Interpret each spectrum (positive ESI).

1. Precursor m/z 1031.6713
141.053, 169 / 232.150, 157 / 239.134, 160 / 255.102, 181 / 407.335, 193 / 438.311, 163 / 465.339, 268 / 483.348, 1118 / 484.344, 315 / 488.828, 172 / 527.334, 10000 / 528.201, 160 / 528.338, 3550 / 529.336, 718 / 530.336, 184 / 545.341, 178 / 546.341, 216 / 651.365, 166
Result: Ion formula probably C60H96NaO12+. Some main peaks are unassigned, so the spectrum may be mixed. Eluted at 299 s.

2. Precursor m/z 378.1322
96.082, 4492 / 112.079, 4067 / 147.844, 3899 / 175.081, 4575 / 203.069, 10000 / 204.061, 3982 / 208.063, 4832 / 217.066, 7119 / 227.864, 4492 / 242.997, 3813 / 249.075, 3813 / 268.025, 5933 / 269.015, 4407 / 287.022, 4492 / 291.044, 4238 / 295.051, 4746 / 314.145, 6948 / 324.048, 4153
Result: Ion formula probably C20H21NNaO5+. This ion alone may not settle the call. Some main peaks are unassigned, so the spectrum may be mixed. Eluted at 239 s.

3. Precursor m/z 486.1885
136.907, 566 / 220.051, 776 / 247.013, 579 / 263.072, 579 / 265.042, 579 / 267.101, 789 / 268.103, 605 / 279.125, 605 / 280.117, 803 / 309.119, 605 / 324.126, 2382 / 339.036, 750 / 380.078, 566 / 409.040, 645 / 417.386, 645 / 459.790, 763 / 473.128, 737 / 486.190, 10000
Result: Composition C27H29NNaO6+; not identified further. This ion alone may not settle the call. Eluted at 316 s.

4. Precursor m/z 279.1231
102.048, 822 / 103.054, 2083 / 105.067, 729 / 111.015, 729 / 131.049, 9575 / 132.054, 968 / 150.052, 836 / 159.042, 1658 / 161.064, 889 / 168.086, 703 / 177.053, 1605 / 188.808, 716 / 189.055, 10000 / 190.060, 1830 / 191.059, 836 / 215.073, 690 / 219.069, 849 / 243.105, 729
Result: Tentatively Meranzin, COc1ccc2ccc(=O)oc2c1CC(O)C(C)(C)O or a related isomer (C15H18O5, [M+H]+). Likely class: Coumarins and derivatives. Estimated probability 0.67. Eluted at 288 s.
Fragment ions: 243.105 = C15H15O3+; 215.073 = C13H11O3+; 189.055 = C11H9O3+; 177.053 = C10H9O3+; 131.049 = C9H7O+; 103.054 = C8H7+
Possible structures for C15H18O5 [M+H]+ (probability): Meranzin, COc1ccc2ccc(=O)oc2c1CC(O)C(C)(C)O (43%); 8-(2,3-dihydroxypentyl)-7-methoxychromen-2-one, CCC(O)C(O)Cc1c(OC)ccc2ccc(=O)oc12 (12%); something else (45%)

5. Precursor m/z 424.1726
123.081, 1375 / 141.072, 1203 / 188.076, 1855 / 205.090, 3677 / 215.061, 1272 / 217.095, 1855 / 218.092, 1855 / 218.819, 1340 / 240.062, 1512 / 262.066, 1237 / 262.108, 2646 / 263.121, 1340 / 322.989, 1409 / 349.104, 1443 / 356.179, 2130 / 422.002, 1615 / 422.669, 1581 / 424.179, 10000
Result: Ion formula probably C22H27NNaO6+. This ion alone may not settle the call. Estimated probability 0.75. Eluted at 278 s.
Fragment ions: 424.179 = precursor; 349.104 = C19H18NaO5+; 123.081 = C8H11O+

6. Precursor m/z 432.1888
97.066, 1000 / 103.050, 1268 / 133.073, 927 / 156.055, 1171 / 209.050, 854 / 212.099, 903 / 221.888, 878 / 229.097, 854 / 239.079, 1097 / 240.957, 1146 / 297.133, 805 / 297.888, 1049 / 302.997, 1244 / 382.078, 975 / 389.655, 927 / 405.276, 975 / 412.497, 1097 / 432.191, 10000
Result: Likely COc1ccc(CNC(=O)CCC(=O)N2CC3CC(C2)c2cccc(=O)n2C3)cc1 or a close isomer (C23H27N3O4, [M+Na]+). Likely class: Lupin alkaloids. This ion alone may not settle the call. Estimated probability 0.76. Eluted at 216 s.
Fragment ions: 432.191 = precursor; 239.079 = C12H12N2NaO2+; 212.099 = C7H15N3NaO3+; 133.073 = C6H10N2Na+; 103.050 = C3H7N2O2+; 97.066 = C6H9O+

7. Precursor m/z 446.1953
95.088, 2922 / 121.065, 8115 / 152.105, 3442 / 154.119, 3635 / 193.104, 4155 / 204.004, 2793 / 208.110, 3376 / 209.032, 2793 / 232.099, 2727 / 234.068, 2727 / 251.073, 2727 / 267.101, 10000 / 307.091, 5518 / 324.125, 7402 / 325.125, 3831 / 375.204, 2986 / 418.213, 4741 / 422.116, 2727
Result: Composition C27H28NO5+; not identified further. This scan alone may not settle the call. Estimated probability 0.93. Eluted at 317 s.
Fragment ions: 325.125 = C23H17O2+; 324.125 = C19H18NO4+; 267.101 = C17H15O3+; 251.073 = C16H11O3+; 232.099 = C13H14NO3+; 193.104 = C15H13+; 121.065 = C8H9O+
Possible structures for C27H29NO6 [M+H-H2O]+ (probability): CCc1cc2c(-c3ccccc3)cc(=O)oc2cc1OCC(=O)NCC1CCC(C(=O)O)CC1 (30%); Cc1c(Cc2ccccc2)c(=O)oc2cc(OCC(=O)NCC3CCC(C(=O)O)CC3)ccc12 (3%); something else (67%)

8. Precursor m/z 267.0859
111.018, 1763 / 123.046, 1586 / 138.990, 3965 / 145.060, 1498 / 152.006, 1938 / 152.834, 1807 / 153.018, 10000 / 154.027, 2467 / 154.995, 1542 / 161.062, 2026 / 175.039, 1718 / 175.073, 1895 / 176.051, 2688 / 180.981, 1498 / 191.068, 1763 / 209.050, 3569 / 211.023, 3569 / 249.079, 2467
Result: Ion formula probably C13H15O6+. Some main peaks are unassigned, so the spectrum may be mixed. Eluted at 264 s.

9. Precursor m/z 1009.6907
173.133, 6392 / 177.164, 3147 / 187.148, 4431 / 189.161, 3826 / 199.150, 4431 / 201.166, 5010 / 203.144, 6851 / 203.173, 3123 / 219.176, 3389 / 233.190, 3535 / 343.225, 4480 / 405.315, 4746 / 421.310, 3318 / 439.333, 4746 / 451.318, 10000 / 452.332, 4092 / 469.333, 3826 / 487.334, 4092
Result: Ion formula probably C60H97O12+. This ion alone may not settle the call. Estimated probability 0.80. Eluted at 300 s.
Fragment ions: 451.318 = C30H43O3+; 439.333 = C33H43+; 421.310 = C29H41O2+; 405.315 = C29H41O+; 343.225 = C22H31O3+; 233.190 = C16H25O+; 219.176 = C15H23O+; 203.144 = C14H19O+; 201.166 = C15H21+; 199.150 = C15H19+; 187.148 = C14H19+; 177.164 = C13H21+; 173.133 = C13H17+

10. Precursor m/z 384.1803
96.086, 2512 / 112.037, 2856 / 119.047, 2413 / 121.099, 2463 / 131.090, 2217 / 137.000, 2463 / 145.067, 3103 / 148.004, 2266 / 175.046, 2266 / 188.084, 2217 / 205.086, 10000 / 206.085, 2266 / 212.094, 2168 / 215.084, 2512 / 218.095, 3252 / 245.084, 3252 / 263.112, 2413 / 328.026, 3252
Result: Ion formula probably C22H26NO5+. Eluted at 280 s.

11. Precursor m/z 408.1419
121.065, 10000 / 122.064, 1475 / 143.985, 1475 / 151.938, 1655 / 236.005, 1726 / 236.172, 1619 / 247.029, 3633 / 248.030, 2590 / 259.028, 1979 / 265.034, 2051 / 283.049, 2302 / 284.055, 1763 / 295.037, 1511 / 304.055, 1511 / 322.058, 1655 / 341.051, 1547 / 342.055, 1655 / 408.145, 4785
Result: Ion formula probably C21H23NNaO6+. This ion alone may not settle the call. Eluted at 314 s.

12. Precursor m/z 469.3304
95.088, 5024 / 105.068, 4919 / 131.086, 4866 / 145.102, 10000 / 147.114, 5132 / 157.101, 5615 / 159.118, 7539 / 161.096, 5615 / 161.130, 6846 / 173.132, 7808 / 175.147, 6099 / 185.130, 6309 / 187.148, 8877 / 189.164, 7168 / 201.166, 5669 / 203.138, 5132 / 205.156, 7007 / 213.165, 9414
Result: Likely formula C30H44O4 ([M+H]+, ion C30H45O4+). Estimated probability 0.71. Eluted at 298 s.
Fragment ions: 213.165 = C16H21+; 201.166 = C15H21+; 189.164 = C14H21+; 187.148 = C14H19+; 175.147 = C13H19+; 173.132 = C13H17+; 161.096 = C11H13O+; 159.118 = C12H15+; 157.101 = C12H13+; 145.102 = C11H13+; 131.086 = C10H11+

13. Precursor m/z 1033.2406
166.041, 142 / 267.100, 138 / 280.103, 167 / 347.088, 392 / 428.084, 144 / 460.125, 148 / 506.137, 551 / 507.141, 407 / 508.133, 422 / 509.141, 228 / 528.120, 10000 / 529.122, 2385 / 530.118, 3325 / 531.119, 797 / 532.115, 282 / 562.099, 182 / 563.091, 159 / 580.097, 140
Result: Composition C56H48Cl2N2NaO12+; not identified further. This ion alone may not settle the call. Some main peaks are unassigned, so the spectrum may be mixed. Eluted at 337 s.

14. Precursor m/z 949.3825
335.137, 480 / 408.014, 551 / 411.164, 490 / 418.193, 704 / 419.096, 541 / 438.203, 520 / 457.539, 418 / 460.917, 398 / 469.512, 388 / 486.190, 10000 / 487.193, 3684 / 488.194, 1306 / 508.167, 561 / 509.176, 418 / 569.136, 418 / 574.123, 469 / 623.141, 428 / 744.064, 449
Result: Ion formula probably C54H58N2NaO12+. This ion alone may not settle the call. Estimated probability 0.64. Eluted at 320 s.
Fragment ions: 418.193 = C15H32NO12+

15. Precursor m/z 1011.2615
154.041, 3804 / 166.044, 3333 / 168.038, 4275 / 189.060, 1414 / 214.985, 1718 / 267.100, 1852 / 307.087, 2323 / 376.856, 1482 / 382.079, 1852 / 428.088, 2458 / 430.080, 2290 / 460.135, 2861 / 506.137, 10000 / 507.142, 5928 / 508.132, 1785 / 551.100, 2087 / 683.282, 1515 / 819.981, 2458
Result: Tentatively Cc1c(Cc2ccccc2)c(=O)oc2cc(OCC(=O)NC(Cc3ccc(Cl)cc3)C(=O)O)ccc12 or a related isomer (C28H24ClNO6, [2M+H]+). This ion alone may not settle the call. Estimated probability 0.59. Eluted at 339 s.
Fragment ions: 166.044 = C9H9ClN+; 154.041 = C8H9ClN+

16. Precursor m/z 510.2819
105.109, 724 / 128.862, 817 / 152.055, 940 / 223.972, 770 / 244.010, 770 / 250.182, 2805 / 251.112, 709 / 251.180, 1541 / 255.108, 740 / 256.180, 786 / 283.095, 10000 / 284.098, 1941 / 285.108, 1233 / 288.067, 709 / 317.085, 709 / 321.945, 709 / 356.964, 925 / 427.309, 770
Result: Formula candidates: C23H45NO9P+ (score 0.23, explains 72%). Eluted at 287 s.

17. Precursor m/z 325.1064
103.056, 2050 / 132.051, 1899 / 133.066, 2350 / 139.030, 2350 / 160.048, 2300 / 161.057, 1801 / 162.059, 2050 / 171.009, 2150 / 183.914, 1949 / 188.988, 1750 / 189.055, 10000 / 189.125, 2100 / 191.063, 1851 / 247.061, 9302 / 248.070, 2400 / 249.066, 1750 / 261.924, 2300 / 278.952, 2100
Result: Likely formula C19H16O5 ([M+H]+, ion C19H17O5+). Some main peaks are unassigned, so the spectrum may be mixed. Eluted at 303 s.

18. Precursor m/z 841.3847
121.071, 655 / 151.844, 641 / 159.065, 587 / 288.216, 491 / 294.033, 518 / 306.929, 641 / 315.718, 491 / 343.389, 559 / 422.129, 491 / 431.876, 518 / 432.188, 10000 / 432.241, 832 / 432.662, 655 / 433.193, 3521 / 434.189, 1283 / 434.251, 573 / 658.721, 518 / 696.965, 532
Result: Tentatively COc1ccccc1CNC(=O)CCC(=O)N1CC2CC(C1)c1cccc(=O)n1C2 (C23H27N3O4, [2M+Na]+). Likely class: Lupin alkaloids. This ion alone may not settle the call. Estimated probability 0.63. Eluted at 220 s.

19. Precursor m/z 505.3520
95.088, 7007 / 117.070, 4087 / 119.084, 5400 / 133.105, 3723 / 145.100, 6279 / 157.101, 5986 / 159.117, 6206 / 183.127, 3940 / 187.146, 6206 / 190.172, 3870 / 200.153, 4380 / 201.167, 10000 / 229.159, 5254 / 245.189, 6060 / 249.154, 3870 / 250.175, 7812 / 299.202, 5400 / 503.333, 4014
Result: Ion formula probably C30H49O6+. Some main peaks are unassigned, so the spectrum may be mixed. Eluted at 300 s.

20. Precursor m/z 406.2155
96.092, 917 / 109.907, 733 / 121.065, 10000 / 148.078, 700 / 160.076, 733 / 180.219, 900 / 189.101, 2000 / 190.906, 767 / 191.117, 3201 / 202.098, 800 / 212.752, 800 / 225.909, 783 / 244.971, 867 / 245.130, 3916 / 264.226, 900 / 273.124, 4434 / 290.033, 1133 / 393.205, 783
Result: Formula candidates: C21H32N3O3S+ (score 0.12, explains 70%). Eluted at 224 s.

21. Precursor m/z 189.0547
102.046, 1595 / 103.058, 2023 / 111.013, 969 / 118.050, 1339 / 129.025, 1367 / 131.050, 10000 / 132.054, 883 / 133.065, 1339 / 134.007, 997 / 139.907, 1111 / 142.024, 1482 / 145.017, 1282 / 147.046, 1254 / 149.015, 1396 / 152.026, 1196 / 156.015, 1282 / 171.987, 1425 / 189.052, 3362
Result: Ion formula probably C11H9O3+. May be an in-source fragment. Estimated probability 0.64. Eluted at 287 s.
Fragment ions: 133.065 = C9H9O+; 131.050 = C9H7O+

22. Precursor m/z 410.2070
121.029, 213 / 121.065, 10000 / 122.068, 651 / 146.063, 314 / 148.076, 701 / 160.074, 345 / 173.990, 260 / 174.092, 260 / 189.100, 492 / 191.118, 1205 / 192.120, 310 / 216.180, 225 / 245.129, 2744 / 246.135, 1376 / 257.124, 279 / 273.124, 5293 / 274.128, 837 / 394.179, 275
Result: Tentatively COc1ccccc1CNC(=O)CCC(=O)N1CC2CC(C1)c1cccc(=O)n1C2 (C23H27N3O4, [M+H]+). Likely class: Lupin alkaloids. Estimated probability 0.66. Eluted at 223 s.
Fragment ions: 273.124 = C15H17N2O3+; 245.129 = C14H17N2O2+; 191.118 = C11H15N2O+; 148.076 = C9H10NO+; 121.065 = C8H9O+
Possible structures for C23H27N3O4 [M+H]+ (probability): COc1ccccc1CNC(=O)CCC(=O)N1CC2CC(C1)c1cccc(=O)n1C2 (66%); something else (34%)

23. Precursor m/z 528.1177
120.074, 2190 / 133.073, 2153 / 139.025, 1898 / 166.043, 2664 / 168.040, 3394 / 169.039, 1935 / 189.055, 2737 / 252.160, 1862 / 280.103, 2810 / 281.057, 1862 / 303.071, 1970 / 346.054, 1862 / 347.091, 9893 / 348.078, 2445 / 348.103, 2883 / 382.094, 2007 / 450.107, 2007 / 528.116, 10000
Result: Tentatively Cc1c(Cc2ccccc2)c(=O)oc2cc(OCC(=O)NC(Cc3ccc(Cl)cc3)C(=O)O)ccc12 or a related isomer (C28H24ClNO6, [M+Na]+). Likely class: Carboxylic acids and derivatives. This ion alone may not settle the call. Estimated probability 0.65. Eluted at 336 s.
Fragment ions: 528.116 = precursor; 189.055 = C11H9O3+; 169.039 = C7H11ClNaO+; 166.043 = C9H9ClN+; 139.025 = C3H7O6+

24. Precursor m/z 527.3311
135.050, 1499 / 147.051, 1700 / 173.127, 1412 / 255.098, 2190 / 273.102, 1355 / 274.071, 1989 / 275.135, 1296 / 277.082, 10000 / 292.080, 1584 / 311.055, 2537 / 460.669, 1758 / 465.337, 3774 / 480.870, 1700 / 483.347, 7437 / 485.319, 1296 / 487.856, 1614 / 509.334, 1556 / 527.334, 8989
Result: Ion formula probably C30H48NaO6+. This scan alone may not settle the call. Eluted at 297 s.

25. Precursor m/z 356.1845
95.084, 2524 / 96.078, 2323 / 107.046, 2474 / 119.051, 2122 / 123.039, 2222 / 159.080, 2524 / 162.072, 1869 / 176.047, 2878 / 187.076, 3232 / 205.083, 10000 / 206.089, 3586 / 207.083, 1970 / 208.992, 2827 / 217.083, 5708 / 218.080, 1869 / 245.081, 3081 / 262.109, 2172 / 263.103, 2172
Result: Ion formula probably C21H26NO4+. Some main peaks are unassigned, so the spectrum may be mixed. Eluted at 280 s.

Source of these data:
Mass spectrometer: maXis
Preparation in this study: Compounds diluted from 10 mM DMSO stock to 10 µM in methanol; Kinetex C18 column, 7 min water-acetonitrile gradient with 0.1% formic acid; maXis qTOF, positive ESI, data-dependent MS/MS.
Method: Bruker maXis qTOF, positive ESI, C18 reversed phase LC-MS/MS
Material: natural product library compound MLS001075552
Run type: standard
Dataset: NIH Natural Products Library
